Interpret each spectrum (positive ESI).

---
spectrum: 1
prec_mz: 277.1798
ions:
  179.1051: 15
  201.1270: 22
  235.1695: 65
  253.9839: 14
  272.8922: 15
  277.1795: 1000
[M+H]+ of C17H24O3; best candidate, uncertain: C=C1C(C2C(CCC(C)=O)C2(C)C)=CCC1OC(C)=O. (p = 0.60). Elutes at 2.8 min. CE 23.
Peak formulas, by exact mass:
277.1795: C17H25O3+ (precursor)
235.1695: C15H23O2+ loss of C2H2O
201.1270: C14H17O+ loss of C3H8O2
Candidates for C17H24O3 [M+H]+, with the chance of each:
60% C=C1C(C2C(CCC(C)=O)C2(C)C)=CCC1OC(C)=O
40% not listed

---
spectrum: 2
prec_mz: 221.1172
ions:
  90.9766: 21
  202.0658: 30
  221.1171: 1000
Tentative composition C13H17O3+. This scan alone may not settle the call. Elutes at 2.8 min. CE 23.

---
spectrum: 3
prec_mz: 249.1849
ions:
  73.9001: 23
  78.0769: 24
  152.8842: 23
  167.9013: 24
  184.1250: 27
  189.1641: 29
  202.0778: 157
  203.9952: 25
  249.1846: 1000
Tentative composition C16H25O2+. This scan alone may not settle the call. Elutes at 2.8 min. CE 23.

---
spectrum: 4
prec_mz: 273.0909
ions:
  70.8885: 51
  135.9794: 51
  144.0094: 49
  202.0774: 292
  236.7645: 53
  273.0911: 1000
Tentative composition C19H13O2+. This scan alone may not settle the call. (p = 0.74). Elutes at 2.9 min. CE 23.
Peak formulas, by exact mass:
273.0911: C19H13O2+ (precursor)
202.0774: C16H10+•
Candidates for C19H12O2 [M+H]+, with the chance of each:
10% alpha-Naphthoflavone, O=c1cc(-c2ccccc2)oc2c1ccc1ccccc12
90% not listed

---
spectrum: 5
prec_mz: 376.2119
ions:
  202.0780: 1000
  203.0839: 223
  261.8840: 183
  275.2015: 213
Tentative composition C21H30NO5+. This ion alone may not settle the call. (p = 0.56). Elutes at 2.9 min. CE 23.
Peak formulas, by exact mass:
202.0780: C16H10+•

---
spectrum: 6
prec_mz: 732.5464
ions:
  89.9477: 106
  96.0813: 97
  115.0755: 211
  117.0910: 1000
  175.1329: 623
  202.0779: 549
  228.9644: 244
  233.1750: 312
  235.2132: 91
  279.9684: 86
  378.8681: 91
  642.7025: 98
[M+NH4]+ of C36H74O13; best candidate, uncertain: PPG (12), CC(O)COC(C)COC(C)COC(C)COC(C)COC(C)COC(C)COC(C)COC(C)COC(C)COC(C)COC(C)CO. (p = 0.64). Elutes at 2.9 min. CE 23.
Peak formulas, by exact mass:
233.1750: C12H25O4+
202.0779: C16H10+•
175.1329: C9H19O3+
117.0910: C6H13O2+
115.0755: C6H11O2+
Candidates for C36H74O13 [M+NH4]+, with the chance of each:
64% PPG (12), CC(O)COC(C)COC(C)COC(C)COC(C)COC(C)COC(C)COC(C)COC(C)COC(C)COC(C)COC(C)CO
36% not listed

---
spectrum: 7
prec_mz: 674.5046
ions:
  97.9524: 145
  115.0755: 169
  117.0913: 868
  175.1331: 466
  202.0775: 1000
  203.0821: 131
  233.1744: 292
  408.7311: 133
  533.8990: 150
Tentatively PPG (11), CC(O)COC(C)COC(C)COC(C)COC(C)COC(C)COC(C)COC(C)COC(C)COC(C)COC(C)CO or a related isomer (C33H68O12, [M+NH4]+). (p = 0.68). Elutes at 2.9 min. CE 23.
Peak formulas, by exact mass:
233.1744: C12H25O4+
202.0775: C16H10+•
175.1331: C9H19O3+
117.0913: C6H13O2+
115.0755: C6H11O2+
Candidates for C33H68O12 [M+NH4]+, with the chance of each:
10% PPG (11), CC(O)COC(C)COC(C)COC(C)COC(C)COC(C)COC(C)COC(C)COC(C)COC(C)COC(C)CO
90% not listed

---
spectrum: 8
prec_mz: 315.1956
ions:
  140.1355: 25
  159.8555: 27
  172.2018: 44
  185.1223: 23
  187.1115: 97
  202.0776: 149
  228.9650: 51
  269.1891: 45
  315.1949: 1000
Composition C20H27O3+; not identified further. This scan alone may not settle the call. Elutes at 2.9 min. CE 23.

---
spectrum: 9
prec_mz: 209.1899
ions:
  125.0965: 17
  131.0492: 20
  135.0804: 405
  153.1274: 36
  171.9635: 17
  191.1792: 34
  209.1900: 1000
C14H25O+; most likely C14H24O as [M+H]+. No structure assigned. Elutes at 2.9 min. CE 23.

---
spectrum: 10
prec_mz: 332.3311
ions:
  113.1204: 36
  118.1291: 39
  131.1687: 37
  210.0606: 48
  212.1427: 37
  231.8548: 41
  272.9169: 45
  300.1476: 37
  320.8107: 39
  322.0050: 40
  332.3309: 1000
Composition C23H42N+; not identified further. This scan alone may not settle the call. Elutes at 2.9 min. CE 23.

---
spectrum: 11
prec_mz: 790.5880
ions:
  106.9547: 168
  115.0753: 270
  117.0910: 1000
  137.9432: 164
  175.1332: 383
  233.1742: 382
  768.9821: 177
Likely CC(O)COC(C)COC(C)COC(C)COC(C)COC(C)COC(C)COC(C)COC(C)COC(C)COC(C)COC(C)COC(C)CO (C39H80O14, [M+NH4]+). (p = 0.73). Elutes at 2.9 min. CE 23.
Peak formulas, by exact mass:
233.1742: C12H25O4+
175.1332: C9H19O3+
117.0910: C6H13O2+
115.0753: C6H11O2+
Candidates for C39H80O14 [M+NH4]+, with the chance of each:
73% CC(O)COC(C)COC(C)COC(C)COC(C)COC(C)COC(C)COC(C)COC(C)COC(C)COC(C)COC(C)COC(C)CO
27% not listed

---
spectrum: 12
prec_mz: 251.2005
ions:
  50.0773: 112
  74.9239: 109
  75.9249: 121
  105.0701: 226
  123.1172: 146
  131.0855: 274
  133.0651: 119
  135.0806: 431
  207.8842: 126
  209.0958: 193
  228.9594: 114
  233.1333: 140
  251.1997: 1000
Tentative composition C16H27O2+. (p = 0.79) The spectrum may be mixed. Elutes at 2.9 min. CE 23.
Peak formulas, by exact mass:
251.1997: C16H27O2+ (precursor)
135.0806: C9H11O+
133.0651: C9H9O+
131.0855: C10H11+
123.1172: C9H15+
105.0701: C8H9+

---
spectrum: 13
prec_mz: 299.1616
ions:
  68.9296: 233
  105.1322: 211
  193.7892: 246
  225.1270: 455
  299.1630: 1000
Tentative composition C17H24NaO3+. Elutes at 2.9 min. CE 23.

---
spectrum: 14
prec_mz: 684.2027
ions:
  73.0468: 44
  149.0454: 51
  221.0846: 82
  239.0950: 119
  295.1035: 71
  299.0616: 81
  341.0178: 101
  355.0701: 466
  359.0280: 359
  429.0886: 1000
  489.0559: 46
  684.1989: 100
Likely siloxane background ion. (p = 0.95). Elutes at 2.9 min. CE 23.

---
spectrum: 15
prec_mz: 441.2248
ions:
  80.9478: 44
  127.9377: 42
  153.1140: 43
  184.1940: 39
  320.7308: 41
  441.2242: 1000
Composition C24H34NaO6+; not identified further. This scan alone may not settle the call. Elutes at 2.9 min. CE 23.

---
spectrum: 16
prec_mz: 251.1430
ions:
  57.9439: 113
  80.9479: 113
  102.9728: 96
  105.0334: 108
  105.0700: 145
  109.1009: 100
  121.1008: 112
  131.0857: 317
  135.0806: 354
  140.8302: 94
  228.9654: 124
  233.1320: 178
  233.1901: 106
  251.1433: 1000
Tentative composition C18H19O+. (p = 0.73) The spectrum may be mixed. Elutes at 2.9 min. CE 23.
Peak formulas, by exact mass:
251.1433: C18H19O+ (precursor)
233.1320: C18H17+ loss of H2O
135.0806: C9H11O+
131.0857: C10H11+
121.1008: C9H13+
109.1009: C8H13+
105.0700: C8H9+
105.0334: C7H5O+

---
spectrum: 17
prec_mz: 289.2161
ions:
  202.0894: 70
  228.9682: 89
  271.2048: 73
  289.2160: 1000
Tentative composition C19H29O2+. Elutes at 3.0 min. CE 23.

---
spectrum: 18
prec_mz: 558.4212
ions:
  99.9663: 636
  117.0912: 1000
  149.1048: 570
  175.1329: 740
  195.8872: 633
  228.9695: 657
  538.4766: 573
Composition C27H60NO10+; not identified further. This scan alone may not settle the call. Some main peaks are unassigned, so the spectrum may be mixed. Elutes at 3.0 min. CE 23.

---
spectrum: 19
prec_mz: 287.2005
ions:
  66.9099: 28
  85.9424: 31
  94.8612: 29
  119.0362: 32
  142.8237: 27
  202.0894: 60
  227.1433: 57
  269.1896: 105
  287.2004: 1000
C19H27O2+; most likely C19H26O2 as [M+H]+. No structure assigned. Elutes at 3.0 min. CE 23.

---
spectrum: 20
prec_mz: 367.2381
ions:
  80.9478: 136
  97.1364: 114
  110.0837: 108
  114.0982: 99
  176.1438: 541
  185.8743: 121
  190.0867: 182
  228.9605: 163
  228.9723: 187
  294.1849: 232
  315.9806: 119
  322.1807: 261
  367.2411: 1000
Mass differences fit C2H7N to 322.1807. Formula candidates: C23H31N2O2+ (49% of fragment height). If right, neutral C23H30N2O2, [M+H]+. Under C23H31N2O2+: assigned ions: 322.1807 C21H24NO2+, 294.1849 C20H24NO+, 190.0867 C11H12NO2+, 176.1438 C12H18N+. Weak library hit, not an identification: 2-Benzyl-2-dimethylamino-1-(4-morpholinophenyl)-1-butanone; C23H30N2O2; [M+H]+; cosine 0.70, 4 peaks. The spectrum may be mixed. Elutes at 3.0 min. CE 23.

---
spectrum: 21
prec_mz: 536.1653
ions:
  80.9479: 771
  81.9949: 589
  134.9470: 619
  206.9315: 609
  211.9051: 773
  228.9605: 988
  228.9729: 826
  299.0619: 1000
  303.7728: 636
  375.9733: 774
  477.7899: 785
Likely siloxane background ion. This scan alone may not settle the call. (p = 0.93). Elutes at 3.0 min. CE 23.

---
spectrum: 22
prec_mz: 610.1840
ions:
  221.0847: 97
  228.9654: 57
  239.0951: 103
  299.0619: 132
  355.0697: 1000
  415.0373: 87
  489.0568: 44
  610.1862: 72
Likely siloxane background ion. (p = 0.95). Elutes at 3.0 min. CE 23.

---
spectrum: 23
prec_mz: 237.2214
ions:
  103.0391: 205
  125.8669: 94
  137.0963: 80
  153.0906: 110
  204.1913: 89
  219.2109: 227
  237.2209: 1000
Tentative composition C16H29O+. The spectrum may be mixed. Elutes at 3.0 min. CE 23.

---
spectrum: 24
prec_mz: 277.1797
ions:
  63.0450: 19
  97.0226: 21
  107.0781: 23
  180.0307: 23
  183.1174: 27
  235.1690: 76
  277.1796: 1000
Tentative composition C17H25O3+. (p = 0.83). Elutes at 3.0 min. CE 23.
Peak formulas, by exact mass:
277.1796: C17H25O3+ (precursor)
235.1690: C15H23O2+ loss of C2H2O
183.1174: C14H15+ loss of C3H10O3
63.0450: C2H7O2+

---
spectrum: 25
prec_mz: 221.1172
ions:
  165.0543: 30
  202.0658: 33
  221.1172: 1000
Tentative composition C13H17O3+. This scan alone may not settle the call. Elutes at 3.0 min. CE 23.

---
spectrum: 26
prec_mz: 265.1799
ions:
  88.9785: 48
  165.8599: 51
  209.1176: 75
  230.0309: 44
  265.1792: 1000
Tentative composition C16H25O3+. Elutes at 3.0 min. CE 23.

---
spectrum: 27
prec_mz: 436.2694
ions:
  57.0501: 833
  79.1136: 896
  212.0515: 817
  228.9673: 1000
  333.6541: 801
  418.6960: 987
Tentative composition C24H38NO6+. This ion alone may not settle the call. Some main peaks are unassigned, so the spectrum may be mixed. Elutes at 3.0 min. CE 23.

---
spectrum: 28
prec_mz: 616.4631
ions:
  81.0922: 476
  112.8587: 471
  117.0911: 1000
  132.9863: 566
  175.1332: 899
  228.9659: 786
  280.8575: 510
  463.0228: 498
Composition C30H66NO11+; not identified further. This scan alone may not settle the call. Some main peaks are unassigned, so the spectrum may be mixed. Elutes at 3.0 min. CE 23.

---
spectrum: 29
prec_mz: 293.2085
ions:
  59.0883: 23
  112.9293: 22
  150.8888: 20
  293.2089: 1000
Tentative composition C16H30NaO3+. This ion alone may not settle the call. Elutes at 3.0 min. CE 23.

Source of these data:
Organism or sample type: Homo sapiens
Mass spectrometer: Thermo Orbitrap Exploris 240
Study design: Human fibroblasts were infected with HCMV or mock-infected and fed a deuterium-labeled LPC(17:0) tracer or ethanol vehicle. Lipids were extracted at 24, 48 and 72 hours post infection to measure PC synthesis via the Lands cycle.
Strain: HFF-hTERT fibroblasts
Treatment: mock infection
Material: cultured fibroblast cells
Time: 48 hours post infection
Project: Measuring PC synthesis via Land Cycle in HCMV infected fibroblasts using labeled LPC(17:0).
